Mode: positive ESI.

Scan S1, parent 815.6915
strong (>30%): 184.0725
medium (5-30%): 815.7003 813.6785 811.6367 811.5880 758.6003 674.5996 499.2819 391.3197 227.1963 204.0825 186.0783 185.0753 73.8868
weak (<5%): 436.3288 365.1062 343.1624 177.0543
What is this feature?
Tentative composition C47H94N2O6P+. What was isolated is the M+2 isotope of that ion. RT = 571 s

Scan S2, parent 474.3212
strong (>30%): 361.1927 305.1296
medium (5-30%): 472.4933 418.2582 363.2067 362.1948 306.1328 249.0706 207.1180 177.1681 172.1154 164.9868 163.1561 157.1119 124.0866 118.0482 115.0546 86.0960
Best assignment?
Tentative composition C28H44NO5+. Some main peaks are unassigned, so the spectrum may be mixed. RT = 599 s

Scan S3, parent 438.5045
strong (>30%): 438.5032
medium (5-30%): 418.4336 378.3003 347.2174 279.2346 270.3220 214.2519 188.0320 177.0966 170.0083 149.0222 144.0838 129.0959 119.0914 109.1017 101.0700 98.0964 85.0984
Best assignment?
Tentative composition C30H64N+. A better scan would help confirm this. Some main peaks are unassigned, so the spectrum may be mixed. RT = 602 s

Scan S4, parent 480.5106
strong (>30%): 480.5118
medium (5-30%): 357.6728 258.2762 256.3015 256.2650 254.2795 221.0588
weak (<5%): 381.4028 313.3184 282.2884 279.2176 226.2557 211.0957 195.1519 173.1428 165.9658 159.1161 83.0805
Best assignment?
Tentative composition C32H66NO+. A better scan would help confirm this. RT = 544 s

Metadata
Source: Pseudomonas aeruginosa
Mass spectrometer: maXis
Study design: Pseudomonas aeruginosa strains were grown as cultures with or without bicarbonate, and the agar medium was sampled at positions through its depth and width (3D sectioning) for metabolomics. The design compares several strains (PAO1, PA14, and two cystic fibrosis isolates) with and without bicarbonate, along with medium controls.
Sample: treatment: bicarbonate; strain: PACF09
Dataset: Bicarbonate and Pseudomonas 3D
Tags: 3D Microbial culture
MassIVE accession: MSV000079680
